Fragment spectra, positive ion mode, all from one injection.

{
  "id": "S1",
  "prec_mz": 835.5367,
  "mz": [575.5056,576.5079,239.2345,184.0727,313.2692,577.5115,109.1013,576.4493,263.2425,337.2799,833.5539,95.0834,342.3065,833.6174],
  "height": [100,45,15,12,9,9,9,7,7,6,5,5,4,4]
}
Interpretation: Best ion formula, uncertain: C43H80O13P+. A better scan would help confirm this. Eluted at 852 s.

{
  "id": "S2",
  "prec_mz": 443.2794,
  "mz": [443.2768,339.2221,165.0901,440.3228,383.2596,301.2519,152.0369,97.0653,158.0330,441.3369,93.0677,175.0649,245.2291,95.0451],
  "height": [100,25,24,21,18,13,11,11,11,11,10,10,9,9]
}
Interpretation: Best ion formula, uncertain: C25H40NaO5+. A better scan would help confirm this. Eluted at 711 s.

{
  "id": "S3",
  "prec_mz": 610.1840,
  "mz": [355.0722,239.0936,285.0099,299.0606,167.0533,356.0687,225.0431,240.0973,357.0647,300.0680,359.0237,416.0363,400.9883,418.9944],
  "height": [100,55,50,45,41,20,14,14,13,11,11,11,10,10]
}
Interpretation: Likely siloxane background ion. A better scan would help confirm this. Estimated probability 0.90. Eluted at 865 s.

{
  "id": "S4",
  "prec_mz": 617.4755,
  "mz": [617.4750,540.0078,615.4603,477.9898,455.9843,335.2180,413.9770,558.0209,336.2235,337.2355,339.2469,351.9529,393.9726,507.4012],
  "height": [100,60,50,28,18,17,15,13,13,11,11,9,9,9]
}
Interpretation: Best ion formula, uncertain: C36H66NaO6+. A better scan would help confirm this. Eluted at 790 s.

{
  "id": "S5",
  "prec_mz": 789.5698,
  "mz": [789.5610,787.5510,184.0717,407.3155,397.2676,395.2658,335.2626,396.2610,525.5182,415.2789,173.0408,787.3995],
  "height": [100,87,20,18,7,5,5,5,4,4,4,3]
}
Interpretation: Best ion formula, uncertain: C48H78NaO7+. This ion alone may not settle the call. Eluted at 740 s.

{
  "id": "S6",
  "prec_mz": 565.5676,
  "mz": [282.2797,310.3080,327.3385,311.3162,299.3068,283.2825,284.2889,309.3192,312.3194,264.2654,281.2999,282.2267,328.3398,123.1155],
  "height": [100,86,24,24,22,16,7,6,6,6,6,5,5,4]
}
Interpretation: Composition C36H73N2O2+; not identified further. A better scan would help confirm this. Eluted at 894 s.

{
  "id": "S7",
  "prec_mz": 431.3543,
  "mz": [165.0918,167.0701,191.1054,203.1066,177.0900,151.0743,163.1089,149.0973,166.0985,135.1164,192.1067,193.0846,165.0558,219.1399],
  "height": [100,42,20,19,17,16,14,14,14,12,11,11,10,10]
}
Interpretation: Best ion formula, uncertain: C28H47O3+. A better scan would help confirm this. Estimated probability 0.85. Eluted at 943 s.
Peak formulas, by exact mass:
  135.1164 = C10H15+
  151.0743 = C9H11O2+
  166.0985 = C10H14O2+•
  167.0701 = C9H11O3+
  177.0900 = C11H13O2+
  191.1054 = C12H15O2+
  193.0846 = C11H13O3+
  203.1066 = C13H15O2+

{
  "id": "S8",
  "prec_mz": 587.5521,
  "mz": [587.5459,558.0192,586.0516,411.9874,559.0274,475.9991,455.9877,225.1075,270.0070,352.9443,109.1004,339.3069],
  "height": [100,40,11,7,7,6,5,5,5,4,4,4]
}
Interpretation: Composition C36H72N2NaO2+; not identified further. This ion alone may not settle the call. Eluted at 901 s.

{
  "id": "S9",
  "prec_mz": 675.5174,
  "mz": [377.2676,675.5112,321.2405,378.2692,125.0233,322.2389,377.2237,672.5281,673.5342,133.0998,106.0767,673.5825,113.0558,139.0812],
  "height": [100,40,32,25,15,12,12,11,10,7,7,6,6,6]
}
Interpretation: Small ions: 133.0998 C10H13+, 125.0233 C6H5O3+. Eluted at 976 s.

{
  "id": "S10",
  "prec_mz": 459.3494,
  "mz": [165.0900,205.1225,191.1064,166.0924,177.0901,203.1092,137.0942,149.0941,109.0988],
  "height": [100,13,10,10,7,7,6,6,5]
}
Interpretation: C29H47O4+; most likely C29H46O4 as [M+H]+. No structure assigned. Class: Prenol lipids. Estimated probability 0.87. Eluted at 731 s.
Candidates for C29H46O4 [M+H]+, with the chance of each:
  CC(=CCCC(C)CCCC(C)CCCC1(C)CCc2c(C)c(O)c(C)c(C)c2O1)C(=O)O (in silico): 13%
  Cc1c(C)c2c(c(C=O)c1O)CCC(C)(C(=O)CCC(C)CCCC(C)CCCC(C)C)O2: 10%
  other: 77%
Peak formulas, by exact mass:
  165.0900 = C10H13O2+
  177.0901 = C11H13O2+
  191.1064 = C12H15O2+
  205.1225 = C13H17O2+

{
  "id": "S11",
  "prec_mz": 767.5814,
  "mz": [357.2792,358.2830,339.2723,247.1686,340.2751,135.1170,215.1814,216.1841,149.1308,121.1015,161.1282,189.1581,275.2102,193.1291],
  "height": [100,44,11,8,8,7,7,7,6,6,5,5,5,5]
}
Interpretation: [M+H]+ of C48H78O7; probably CC(CCC(=O)O)C1CCC2C3C(O)CC4CC(OC(=O)CCC(C)C5CCC6C7CCC8CC(O)CCC8(C)C7CC(O)C56C)CCC4(C)C3CCC12C or a near isomer. A better scan would help confirm this. Estimated probability 0.86. Eluted at 761 s.
Candidates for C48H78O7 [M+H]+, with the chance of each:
  CC(CCC(=O)OC1CCC2(C)C(C1)CC(O)C1C2CCC2(C)C(C(C)CCC(=O)O)CCC12)C1CCC2C3C(O)CC4CC(O)CCC4(C)C3CCC12C: 11%
  CC(CCC(=O)O)C1CCC2C3C(O)CC4CC(OC(=O)CCC(C)C5CCC6C7CCC8CC(O)CCC8(C)C7CC(O)C56C)CCC4(C)C3CCC12C: 3%
  CC(CCC(=O)OC1CCC2(C)C(CCC3C2CC(O)C2(C)C(C(C)CCC(=O)O)CCC32)C1)C1CCC2C3CCC4CC(O)CCC4(C)C3CC(O)C12C: 3%
  CC(CCC(=O)OC1CCC2(C)C(CCC3C2CC(O)C2(C)C(C(C)CCC(=O)O)CCC32)C1)C1CCC2C3C(O)CC4CC(O)CCC4(C)C3CCC12C: 3%
  other: 80%
Peak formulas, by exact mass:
  121.1015 = C9H13+
  135.1170 = C10H15+
  247.1686 = C16H23O2+
  357.2792 = C24H37O2+

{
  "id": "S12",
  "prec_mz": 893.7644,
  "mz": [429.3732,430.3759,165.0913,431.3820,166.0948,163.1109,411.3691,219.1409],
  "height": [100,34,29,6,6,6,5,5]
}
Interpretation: Composition C58H101O6+; not identified further. A better scan would help confirm this. Estimated probability 0.93. Eluted at 928 s.
Peak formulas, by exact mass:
  163.1109 = C11H15O+
  429.3732 = C29H49O2+

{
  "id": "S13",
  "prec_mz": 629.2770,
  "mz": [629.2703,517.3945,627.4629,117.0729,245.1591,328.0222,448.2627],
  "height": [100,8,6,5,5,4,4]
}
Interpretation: Best ion formula, uncertain: C36H38N4NaO5+. This ion alone may not settle the call. Eluted at 786 s.

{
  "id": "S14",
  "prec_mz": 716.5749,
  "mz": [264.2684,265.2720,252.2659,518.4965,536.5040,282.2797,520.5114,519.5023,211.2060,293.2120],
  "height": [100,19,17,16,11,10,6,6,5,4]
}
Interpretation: C40H78NO9+; most likely C40H77NO9 as [M+H]+. No structure assigned. Class: Sphingolipids. A better scan would help confirm this. Estimated probability 0.88. Eluted at 892 s.
Peak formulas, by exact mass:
  211.2060 = C14H27O+
  264.2684 = C18H34N+
  536.5040 = C34H66NO3+

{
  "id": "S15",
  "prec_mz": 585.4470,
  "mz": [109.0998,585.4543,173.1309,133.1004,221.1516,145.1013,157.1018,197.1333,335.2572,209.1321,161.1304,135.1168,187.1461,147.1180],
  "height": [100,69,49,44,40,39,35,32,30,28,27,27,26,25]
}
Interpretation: Small ions: 173.1309 C13H17+, 145.1013 C11H13+, 135.1168 C10H15+, 133.1004 C10H13+. Eluted at 738 s.

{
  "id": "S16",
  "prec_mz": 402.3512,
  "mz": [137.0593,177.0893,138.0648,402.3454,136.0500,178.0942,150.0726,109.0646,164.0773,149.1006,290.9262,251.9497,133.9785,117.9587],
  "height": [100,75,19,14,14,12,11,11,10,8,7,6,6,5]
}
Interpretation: Small ions: 109.0646 C7H9O+. Formula candidates: C23H49NO2P+ (score 0.18, explains 46%). Eluted at 933 s.

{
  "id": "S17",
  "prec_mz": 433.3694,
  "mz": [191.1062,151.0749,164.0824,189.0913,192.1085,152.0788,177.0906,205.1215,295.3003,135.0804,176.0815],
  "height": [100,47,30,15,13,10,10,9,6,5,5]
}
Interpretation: Best ion formula, uncertain: C28H49O3+. Class: Prenol lipids. Estimated probability 0.62. Eluted at 832 s.
Candidates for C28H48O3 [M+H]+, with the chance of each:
  13'-Hydroxy-gamma-tocopherol, Cc1c(O)cc2c(c1C)OC(C)(CCCC(C)CCCC(C)CCCC(C)CO)CC2: 10%
  Cc1c(O)cc2c(c1C)OC(C)(CCCC(C)CCCC(C)CCCC(C)C)C(O)C2 (in silico): 3%
  Cc1cc(O)c(C)c2c1OC(C)(CCCC(C)CCCC(C)CCCC(C)CO)CC2 (in silico): 3%
  other: 84%
Peak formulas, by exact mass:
  135.0804 = C9H11O+
  151.0749 = C9H11O2+
  164.0824 = C10H12O2+•
  177.0906 = C11H13O2+
  189.0913 = C12H13O2+
  191.1062 = C12H15O2+
  205.1215 = C13H17O2+

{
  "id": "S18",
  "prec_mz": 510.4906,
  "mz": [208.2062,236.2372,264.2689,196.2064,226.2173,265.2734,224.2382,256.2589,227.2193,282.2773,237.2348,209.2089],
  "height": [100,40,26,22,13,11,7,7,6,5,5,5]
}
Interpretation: Tentatively the lipid Cer 32:1;O2 (C32H63NO3, [M+H]+). A better scan would help confirm this. Estimated probability 0.70. Eluted at 956 s.
Peak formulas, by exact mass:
  208.2062 = C14H26N+
  236.2372 = C16H30N+
  264.2689 = C18H34N+
  282.2773 = C18H36NO+

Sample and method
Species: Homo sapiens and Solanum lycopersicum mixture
Mass spectrometer: maXis
Preparation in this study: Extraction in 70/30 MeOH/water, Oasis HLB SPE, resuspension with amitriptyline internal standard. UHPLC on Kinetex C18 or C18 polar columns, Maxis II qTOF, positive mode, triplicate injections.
Serum percent: 40
Extract: 70/30 methanol/water, SPE Oasis HLB
Material: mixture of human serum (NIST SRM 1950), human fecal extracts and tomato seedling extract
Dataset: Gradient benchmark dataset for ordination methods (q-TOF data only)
